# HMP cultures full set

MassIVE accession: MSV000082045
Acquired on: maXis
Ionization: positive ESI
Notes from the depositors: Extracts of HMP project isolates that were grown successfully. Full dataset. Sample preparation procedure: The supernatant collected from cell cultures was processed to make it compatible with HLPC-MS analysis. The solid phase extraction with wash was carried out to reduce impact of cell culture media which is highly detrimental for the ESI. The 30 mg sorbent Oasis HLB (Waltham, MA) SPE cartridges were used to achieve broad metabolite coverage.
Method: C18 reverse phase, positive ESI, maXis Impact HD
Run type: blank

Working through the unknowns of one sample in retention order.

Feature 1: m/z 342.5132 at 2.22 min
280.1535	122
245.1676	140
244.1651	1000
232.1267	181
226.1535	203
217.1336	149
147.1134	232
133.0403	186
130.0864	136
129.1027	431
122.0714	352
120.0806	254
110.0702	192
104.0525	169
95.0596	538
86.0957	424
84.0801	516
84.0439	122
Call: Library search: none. No formula scored well. By mass alone: 130.0864 C6H12NO2+, 120.0806 C8H10N+, 95.0596 C5H7N2+, 86.0957 C5H12N+, 84.0801 C5H10N+, 84.0439 C4H6NO+.

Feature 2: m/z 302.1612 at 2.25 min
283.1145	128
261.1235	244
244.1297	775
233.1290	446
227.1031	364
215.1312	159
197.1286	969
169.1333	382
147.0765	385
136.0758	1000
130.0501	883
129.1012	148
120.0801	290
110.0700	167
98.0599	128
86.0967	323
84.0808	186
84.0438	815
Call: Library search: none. No formula scored well. By mass alone: 169.1333 C9H17N2O+, 136.0758 C8H10NO+, 130.0501 C5H8NO3+, 120.0801 C8H10N+, 98.0599 C5H8NO+, 86.0967 C5H12N+, 84.0808 C5H10N+, 84.0438 C4H6NO+.

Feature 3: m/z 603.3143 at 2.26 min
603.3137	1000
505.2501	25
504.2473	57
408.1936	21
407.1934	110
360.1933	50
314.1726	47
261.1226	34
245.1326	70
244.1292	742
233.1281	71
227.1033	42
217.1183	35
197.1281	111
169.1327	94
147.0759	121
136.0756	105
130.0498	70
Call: [M+H]+ of C29H42N6O8; probably CC(C)C(N)C(=O)N1CCCC1C(=O)NC(Cc1ccc(O)cc1)C(=O)N1CCCC1C(=O)NC(CCC(N)=O)C(=O)O or a near isomer. Class: Polypeptides. Estimated probability 0.79.
Peaks:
603.3137 = C29H43N6O8+ precursor
261.1226 = C14H17N2O3+
244.1292 = C10H18N3O4+
233.1281 = C13H17N2O2+
227.1033 = C11H11N6+
197.1281 = C10H17N2O2+
169.1327 = C9H17N2O+
147.0759 = C5H11N2O3+
136.0756 = C8H10NO+
130.0498 = C5H8NO3+
Chance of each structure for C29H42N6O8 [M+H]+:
CC(C)C(N)C(=O)N1CCCC1C(=O)NC(Cc1ccc(O)cc1)C(=O)N1CCCC1C(=O)NC(CCC(N)=O)C(=O)O 0.79
none of these 0.21

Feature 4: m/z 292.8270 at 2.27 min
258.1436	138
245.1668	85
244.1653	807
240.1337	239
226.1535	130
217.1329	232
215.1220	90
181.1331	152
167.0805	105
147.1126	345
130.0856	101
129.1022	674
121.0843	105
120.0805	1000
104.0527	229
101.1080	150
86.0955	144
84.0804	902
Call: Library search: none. No formula scored well. By mass alone: 86.0955 C5H12N+, 84.0804 C5H10N+.

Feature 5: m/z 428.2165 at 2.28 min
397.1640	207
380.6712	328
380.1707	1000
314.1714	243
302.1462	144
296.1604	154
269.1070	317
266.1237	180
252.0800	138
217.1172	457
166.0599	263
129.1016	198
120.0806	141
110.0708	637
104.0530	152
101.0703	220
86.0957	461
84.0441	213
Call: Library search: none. No formula scored well. By mass alone: 120.0806 C8H10N+, 110.0708 C5H8N3+, 101.0703 C4H9N2O+, 86.0957 C5H12N+, 84.0441 C4H6NO+.

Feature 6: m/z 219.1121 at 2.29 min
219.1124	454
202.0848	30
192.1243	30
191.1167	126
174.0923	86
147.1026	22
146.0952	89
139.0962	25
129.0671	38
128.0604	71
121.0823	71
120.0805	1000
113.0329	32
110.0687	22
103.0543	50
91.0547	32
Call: C12H15N2O2+; most likely C12H14N2O2 as [M+H]+. No structure assigned. Class: Carboxylic acids and derivatives. A better scan would help confirm this. Estimated probability 0.90.
Peaks:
219.1124 = C12H15N2O2+ precursor
191.1167 = C11H15N2O+
146.0952 = C10H12N+
120.0805 = C8H10N+
103.0543 = C8H7+
Chance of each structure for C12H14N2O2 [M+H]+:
Cyclo(L-Phe-Ala), CC1NC(=O)C(Cc2ccccc2)NC1=O 0.47
none of these 0.53

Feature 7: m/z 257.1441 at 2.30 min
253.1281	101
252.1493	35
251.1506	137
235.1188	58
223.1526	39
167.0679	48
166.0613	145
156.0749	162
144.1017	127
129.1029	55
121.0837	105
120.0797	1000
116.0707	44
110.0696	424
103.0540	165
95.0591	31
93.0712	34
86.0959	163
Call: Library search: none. No formula scored well. By mass alone: 86.0959 C5H12N+.

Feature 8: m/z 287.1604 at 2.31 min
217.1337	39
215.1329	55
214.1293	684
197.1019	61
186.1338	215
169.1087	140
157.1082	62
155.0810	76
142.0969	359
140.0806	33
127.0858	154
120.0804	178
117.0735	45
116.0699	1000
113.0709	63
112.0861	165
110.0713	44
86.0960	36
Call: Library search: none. No formula scored well. By mass alone: 155.0810 C7H11N2O2+, 142.0969 C6H12N3O+, 120.0804 C8H10N+, 116.0699 C5H10NO2+, 113.0709 C5H9N2O+, 112.0861 C5H10N3+.

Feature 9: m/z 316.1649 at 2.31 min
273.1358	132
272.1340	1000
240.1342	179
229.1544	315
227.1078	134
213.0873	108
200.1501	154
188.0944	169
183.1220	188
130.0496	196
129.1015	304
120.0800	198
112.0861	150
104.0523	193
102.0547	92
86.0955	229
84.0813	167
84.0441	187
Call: Ion formula probably C17H22N3O3+. This ion alone may not settle the call.

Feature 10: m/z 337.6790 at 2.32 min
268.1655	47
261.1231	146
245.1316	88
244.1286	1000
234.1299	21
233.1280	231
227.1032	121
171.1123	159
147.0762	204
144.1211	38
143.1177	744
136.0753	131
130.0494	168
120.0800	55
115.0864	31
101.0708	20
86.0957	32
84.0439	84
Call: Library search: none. No formula scored well. By mass alone: 136.0753 C8H10NO+, 130.0494 C5H8NO3+, 120.0800 C8H10N+, 84.0439 C4H6NO+.

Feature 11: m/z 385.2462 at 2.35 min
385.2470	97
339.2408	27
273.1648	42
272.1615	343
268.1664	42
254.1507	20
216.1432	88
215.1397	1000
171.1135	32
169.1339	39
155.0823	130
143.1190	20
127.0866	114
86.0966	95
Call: Ion formula probably C18H33N4O5+. A better scan would help confirm this.

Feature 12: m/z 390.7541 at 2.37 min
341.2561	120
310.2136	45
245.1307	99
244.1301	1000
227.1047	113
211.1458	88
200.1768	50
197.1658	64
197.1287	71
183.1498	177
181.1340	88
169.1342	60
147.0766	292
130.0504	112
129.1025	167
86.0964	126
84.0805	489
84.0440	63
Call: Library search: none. No formula scored well. By mass alone: 129.1025 C6H13N2O+, 86.0964 C5H12N+, 84.0805 C5H10N+, 84.0440 C4H6NO+.

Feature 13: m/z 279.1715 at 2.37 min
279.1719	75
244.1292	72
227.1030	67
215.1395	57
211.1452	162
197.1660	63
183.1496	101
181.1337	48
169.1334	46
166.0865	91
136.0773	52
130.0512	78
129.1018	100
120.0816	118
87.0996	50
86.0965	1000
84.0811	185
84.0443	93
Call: C15H23N2O3+; most likely C15H22N2O3 as [M+H]+. No structure assigned. A better scan would help confirm this. Estimated probability 0.78.
Peaks:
279.1719 = C15H23N2O3+ precursor
183.1496 = C10H19N2O+
181.1337 = C10H17N2O+
169.1334 = C9H17N2O+
166.0865 = C9H12NO2+
129.1018 = C6H13N2O+
86.0965 = C5H12N+
84.0811 = C5H10N+
84.0443 = C4H6NO+

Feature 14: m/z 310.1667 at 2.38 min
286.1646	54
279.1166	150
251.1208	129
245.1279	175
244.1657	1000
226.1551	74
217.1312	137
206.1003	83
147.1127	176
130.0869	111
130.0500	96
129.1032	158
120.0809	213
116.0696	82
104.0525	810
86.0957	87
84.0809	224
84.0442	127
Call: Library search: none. Formula candidates: C13H28NO5S+ 0.26. By mass alone: 130.0500 C5H8NO3+, 120.0809 C8H10N+, 116.0696 C5H10NO2+, 86.0957 C5H12N+, 84.0809 C5H10N+, 84.0442 C4H6NO+.

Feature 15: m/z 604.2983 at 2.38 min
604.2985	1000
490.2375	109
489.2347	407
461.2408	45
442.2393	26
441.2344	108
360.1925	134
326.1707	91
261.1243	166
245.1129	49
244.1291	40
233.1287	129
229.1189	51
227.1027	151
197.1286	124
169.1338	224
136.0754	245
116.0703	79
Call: [M+H]+ of C29H41N5O9; probably beta-casochemotide-1, CC(C)C(NC(=O)C1CCCN1C(=O)C(N)Cc1ccc(O)cc1)C(=O)NC(CCC(=O)O)C(=O)N1CCCC1C(=O)O or a near isomer. Class: Polypeptides. Estimated probability 0.77.
Peaks:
604.2985 = C29H42N5O9+ precursor
326.1707 = C15H24N3O5+
261.1243 = C17H15N3+•
245.1129 = C10H17N2O5+
244.1291 = C10H18N3O4+
233.1287 = C13H17N2O2+
227.1027 = C10H15N2O4+
197.1286 = C10H17N2O2+
169.1338 = C9H17N2O+
136.0754 = C8H10NO+
116.0703 = C5H10NO2+
Chance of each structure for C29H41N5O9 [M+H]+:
beta-casochemotide-1, CC(C)C(NC(=O)C1CCCN1C(=O)C(N)Cc1ccc(O)cc1)C(=O)NC(CCC(=O)O)C(=O)N1CCCC1C(=O)O 0.77
none of these 0.23

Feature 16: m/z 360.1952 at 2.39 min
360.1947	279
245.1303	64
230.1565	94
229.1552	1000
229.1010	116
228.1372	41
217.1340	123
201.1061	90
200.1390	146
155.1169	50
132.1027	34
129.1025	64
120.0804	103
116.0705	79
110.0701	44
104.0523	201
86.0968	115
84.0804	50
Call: The ion is C16H30N3O4S+.

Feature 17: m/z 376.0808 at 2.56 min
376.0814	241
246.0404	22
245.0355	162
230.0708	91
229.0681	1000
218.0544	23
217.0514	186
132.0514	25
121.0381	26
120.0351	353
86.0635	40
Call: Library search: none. Formula candidates: C13H18N3O8S+ 0.55. If right, neutral C13H17N3O8S, [M+H]+.

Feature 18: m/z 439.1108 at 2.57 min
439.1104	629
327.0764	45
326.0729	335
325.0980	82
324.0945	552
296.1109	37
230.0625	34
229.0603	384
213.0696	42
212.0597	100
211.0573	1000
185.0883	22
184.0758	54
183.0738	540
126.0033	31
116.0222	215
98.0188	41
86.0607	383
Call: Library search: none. Formula candidates: C20H20N2NaO8+ 0.25.

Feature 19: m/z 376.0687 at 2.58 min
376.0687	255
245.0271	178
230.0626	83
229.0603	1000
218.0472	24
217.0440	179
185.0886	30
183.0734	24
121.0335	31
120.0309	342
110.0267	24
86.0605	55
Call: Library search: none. No formula scored well. By mass alone: 86.0605 C4H8NO+.

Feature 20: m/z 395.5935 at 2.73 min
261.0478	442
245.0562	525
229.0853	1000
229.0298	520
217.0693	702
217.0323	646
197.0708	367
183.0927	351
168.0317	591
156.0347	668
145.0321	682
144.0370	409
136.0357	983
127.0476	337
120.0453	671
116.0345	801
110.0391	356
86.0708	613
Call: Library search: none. No formula scored well. By mass alone: 116.0345 C4H6NO3+, 86.0708 C3H8N3+.

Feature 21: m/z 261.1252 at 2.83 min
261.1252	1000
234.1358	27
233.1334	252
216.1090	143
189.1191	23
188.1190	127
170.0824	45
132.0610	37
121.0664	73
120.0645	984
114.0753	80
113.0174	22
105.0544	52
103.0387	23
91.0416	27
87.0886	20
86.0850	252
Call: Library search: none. No formula scored well. By mass alone: 120.0645 C4H10NO3+, 105.0544 C4H9O3+.

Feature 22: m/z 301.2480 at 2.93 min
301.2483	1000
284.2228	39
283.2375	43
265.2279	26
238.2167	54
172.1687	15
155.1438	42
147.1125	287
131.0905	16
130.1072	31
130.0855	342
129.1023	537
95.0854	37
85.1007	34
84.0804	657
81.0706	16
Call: [M+H]+ of C16H32N2O3; best candidate, uncertain: Lys-C10:0, CCCCCCCCCC(=O)NC(CCCCN)C(=O)O. Class: Carboxylic acids and derivatives. Estimated probability 0.65.
Peaks:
301.2483 = C16H33N2O3+ precursor
283.2375 = C16H31N2O2+
238.2167 = C15H28NO+
147.1125 = C6H15N2O2+
130.0855 = C6H12NO2+
129.1023 = C6H13N2O+
95.0854 = C7H11+
85.1007 = C6H13+
84.0804 = C5H10N+
Chance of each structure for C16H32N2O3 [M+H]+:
Lys-C10:0, CCCCCCCCCC(=O)NC(CCCCN)C(=O)O 0.65
none of these 0.35

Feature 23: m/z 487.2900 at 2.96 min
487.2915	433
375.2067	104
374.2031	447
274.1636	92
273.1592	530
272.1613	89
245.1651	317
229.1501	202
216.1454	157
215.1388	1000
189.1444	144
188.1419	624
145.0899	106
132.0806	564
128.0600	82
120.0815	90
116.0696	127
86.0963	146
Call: C26H39N4O5+; most likely C26H38N4O5 as [M+H]+. No structure assigned. Estimated probability 0.72.
Peaks:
487.2915 = C26H39N4O5+ precursor
273.1592 = C16H21N2O2+
245.1651 = C15H21N2O+
215.1388 = C10H19N2O3+
188.1419 = C13H18N+
132.0806 = C9H10N+
116.0696 = C5H10NO2+
86.0963 = C5H12N+

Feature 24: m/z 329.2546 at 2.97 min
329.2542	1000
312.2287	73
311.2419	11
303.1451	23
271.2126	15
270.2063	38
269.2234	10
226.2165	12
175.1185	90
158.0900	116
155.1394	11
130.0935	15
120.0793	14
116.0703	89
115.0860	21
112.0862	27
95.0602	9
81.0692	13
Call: [M+H]+ of C16H32N4O3; a weak lead is C10:0 N-Acyl Arginine, CCCCCCCCCC(=O)NC(CCCNC(=N)N)C(=O)O or something close to it. The candidate was generated in silico. Class: Carboxylic acids and derivatives. Estimated probability 0.76.
Peaks:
329.2542 = C16H33N4O3+ precursor
312.2287 = C16H30N3O3+
311.2419 = C16H31N4O2+
270.2063 = C15H28NO3+
226.2165 = C14H28NO+
175.1185 = C6H15N4O2+
116.0703 = C5H10NO2+
115.0860 = C5H11N2O+
112.0862 = C5H10N3+
95.0602 = C5H7N2+
81.0692 = C6H9+
Chance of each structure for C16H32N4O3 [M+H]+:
C10:0 N-Acyl Arginine, CCCCCCCCCC(=O)NC(CCCNC(=N)N)C(=O)O (in silico) 0.76
none of these 0.24

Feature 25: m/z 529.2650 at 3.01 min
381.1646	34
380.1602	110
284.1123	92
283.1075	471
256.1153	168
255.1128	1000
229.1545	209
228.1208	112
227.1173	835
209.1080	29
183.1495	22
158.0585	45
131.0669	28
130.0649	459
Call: Ion formula probably C27H37N4O7+. This ion alone may not settle the call. Estimated probability 0.88.
Peaks:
380.1602 = C21H22N3O4+
283.1075 = C16H15N2O3+
255.1128 = C15H15N2O2+
229.1545 = C11H21N2O3+
227.1173 = C14H15N2O+
130.0649 = C9H8N+
